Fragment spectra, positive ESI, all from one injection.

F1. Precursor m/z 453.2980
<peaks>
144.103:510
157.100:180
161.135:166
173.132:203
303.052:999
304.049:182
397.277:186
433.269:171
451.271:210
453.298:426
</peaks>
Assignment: Tentative composition C29H41O4+. Another ion of the same compound would help confirm this. Some main peaks are unassigned, so the spectrum may be mixed. RT = 4.7 min

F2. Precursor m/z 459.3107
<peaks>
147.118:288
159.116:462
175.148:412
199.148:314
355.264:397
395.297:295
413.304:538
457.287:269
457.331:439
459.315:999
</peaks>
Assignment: Ion formula C28H43O5+; adduct and structure open. RT = 5.1 min

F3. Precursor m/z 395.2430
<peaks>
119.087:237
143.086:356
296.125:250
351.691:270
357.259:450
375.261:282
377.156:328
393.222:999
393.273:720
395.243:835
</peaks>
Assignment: Small ions: 143.086 C11H11+. No confident formula. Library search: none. RT = 4.6 min

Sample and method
Organism or sample type: Mus musculus
Acquired on: maXis
Preparation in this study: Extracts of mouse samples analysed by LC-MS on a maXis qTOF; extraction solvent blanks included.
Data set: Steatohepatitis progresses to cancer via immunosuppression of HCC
